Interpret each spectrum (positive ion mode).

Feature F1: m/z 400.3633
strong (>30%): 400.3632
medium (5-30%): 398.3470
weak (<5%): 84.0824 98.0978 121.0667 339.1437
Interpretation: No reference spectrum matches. Formula: undetermined. Small ions: 98.0978 C6H12N+, 84.0824 C5H10N+. Observed at 4.9 min.

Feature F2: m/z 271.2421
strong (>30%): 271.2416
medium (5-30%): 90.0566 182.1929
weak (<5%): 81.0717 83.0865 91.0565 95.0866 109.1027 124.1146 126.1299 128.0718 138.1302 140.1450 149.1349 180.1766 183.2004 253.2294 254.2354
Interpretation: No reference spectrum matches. Formula: undetermined. Small ions: 140.1450 C9H18N+, 109.1027 C8H13+, 95.0866 C7H11+, 90.0566 C3H8NO2+, 83.0865 C6H11+. Observed at 4.9 min.

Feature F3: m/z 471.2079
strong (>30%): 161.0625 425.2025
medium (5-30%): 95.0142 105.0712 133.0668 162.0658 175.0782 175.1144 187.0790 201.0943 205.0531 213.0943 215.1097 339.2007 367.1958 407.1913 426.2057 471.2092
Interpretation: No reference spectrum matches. Ranked ion formulas (unconfirmed): C23H35O8S+ 0.12. Losses from the precursor: CH2O2 to 425.2025. Small ions: 105.0712 C8H9+, 95.0142 C5H3O2+. Observed at 4.9 min.

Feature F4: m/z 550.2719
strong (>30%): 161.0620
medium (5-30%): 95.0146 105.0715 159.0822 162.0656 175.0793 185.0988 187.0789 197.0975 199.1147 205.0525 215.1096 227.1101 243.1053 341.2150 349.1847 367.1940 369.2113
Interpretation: Tentative composition C32H37N3NaO4+. This ion alone may not settle the call. Some main peaks are unassigned, so the spectrum may be mixed. Observed at 5.0 min.

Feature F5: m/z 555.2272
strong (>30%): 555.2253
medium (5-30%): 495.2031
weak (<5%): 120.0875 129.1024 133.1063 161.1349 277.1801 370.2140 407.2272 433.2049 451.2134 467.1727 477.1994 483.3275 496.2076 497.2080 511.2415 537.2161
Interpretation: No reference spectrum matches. Formula: undetermined. Losses from the precursor: H2O to 537.2161, CO2 to 511.2415. Observed at 5.0 min.

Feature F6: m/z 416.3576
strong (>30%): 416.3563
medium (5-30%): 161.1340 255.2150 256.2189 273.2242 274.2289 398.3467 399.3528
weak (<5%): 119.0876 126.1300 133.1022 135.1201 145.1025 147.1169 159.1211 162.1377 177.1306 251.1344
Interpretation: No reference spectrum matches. Formula: undetermined. Losses from the precursor: H2O to 398.3467. Small ions: 161.1340 C12H17+, 145.1025 C11H13+, 133.1022 C10H13+. Observed at 5.0 min.

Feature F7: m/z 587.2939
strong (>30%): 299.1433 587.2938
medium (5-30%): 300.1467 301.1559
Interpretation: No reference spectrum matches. Ranked ion formulas (unconfirmed): C31H43N2O9+ 0.10. Observed at 5.1 min.

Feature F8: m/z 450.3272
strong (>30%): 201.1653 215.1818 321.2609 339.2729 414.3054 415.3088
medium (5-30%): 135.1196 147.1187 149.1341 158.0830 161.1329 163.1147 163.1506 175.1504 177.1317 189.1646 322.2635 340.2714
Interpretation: Tentative composition C27H45O5+. The selected precursor is its M+1 isotope peak. Observed at 5.3 min.

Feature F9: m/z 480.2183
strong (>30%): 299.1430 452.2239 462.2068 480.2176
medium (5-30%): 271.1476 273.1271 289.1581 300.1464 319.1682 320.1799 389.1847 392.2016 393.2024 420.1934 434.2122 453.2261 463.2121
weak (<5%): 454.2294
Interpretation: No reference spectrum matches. Formula: undetermined. Losses from the precursor: H2O to 462.2068, CO to 452.2239. Observed at 5.3 min.

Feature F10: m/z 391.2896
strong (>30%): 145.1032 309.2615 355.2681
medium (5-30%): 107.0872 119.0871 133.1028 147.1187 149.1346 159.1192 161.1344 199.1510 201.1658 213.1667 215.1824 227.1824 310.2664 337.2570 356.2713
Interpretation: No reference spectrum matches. Formula: undetermined. Losses from the precursor: 2 H2O to 355.2681, 3 H2O to 337.2570. Small ions: 133.1028 C10H13+, 119.0871 C9H11+, 107.0872 C8H11+. Observed at 5.6 min.

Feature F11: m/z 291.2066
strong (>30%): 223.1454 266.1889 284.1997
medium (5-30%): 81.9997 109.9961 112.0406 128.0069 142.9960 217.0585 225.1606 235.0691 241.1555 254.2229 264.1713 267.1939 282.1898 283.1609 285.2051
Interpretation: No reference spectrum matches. Formula: undetermined. Losses from the precursor: C5H8 to 223.1454. Small ions: 112.0406 C5H6NO2+. Observed at 6.3 min.

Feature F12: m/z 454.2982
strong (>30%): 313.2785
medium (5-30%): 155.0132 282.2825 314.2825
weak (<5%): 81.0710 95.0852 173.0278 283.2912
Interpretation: Likely the lipid LPE 16:0 (C21H44NO7P, [M+H]+). Some main peaks are unassigned, so the spectrum may be mixed. Observed at 6.4 min.

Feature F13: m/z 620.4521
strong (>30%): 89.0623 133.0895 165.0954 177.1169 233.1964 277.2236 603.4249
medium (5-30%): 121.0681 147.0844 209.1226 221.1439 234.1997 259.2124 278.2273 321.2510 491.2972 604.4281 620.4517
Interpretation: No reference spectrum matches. Ranked ion formulas (unconfirmed): C33H66NO7S+ 0.15. Losses from the precursor: NH3 to 603.4249. Observed at 6.6 min.

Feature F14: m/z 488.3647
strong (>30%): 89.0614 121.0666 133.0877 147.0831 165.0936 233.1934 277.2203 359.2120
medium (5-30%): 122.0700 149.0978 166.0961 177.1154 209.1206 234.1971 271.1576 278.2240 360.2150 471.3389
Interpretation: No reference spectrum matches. Formula: undetermined. Losses from the precursor: NH3 to 471.3389. Small ions: 149.0978 C10H13O+, 89.0614 C4H9O2+. Commonly read as 89.0614 (polyethylene glycol unit), though other structures fit. Observed at 6.7 min.

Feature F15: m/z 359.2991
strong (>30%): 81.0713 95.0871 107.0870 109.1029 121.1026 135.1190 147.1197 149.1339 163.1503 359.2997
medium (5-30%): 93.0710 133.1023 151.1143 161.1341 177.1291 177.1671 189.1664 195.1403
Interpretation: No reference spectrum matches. Formula: undetermined. Small ions: 163.1503 C12H19+, 161.1341 C12H17+, 149.1339 C11H17+, 133.1023 C10H13+, 121.1026 C9H13+, 109.1029 C8H13+, 107.0870 C8H11+, 95.0871 C7H11+, 93.0710 C7H9+, 81.0713 C6H9+. Observed at 6.8 min.

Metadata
Species: Homo sapiens
Mass spectrometer: maXis
Preparation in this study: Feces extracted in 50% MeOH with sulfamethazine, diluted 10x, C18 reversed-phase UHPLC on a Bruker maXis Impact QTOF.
Run details: material: feces; method: C18 RP-UHPLC, Bruker maXis Impact; clinical group: HIV infection with opioid and methamphetamine addiction; treatment: with buffer; extract: 50% methanol
Study: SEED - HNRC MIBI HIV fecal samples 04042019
Tags: CMI, SEED, HIV, fecal, Human
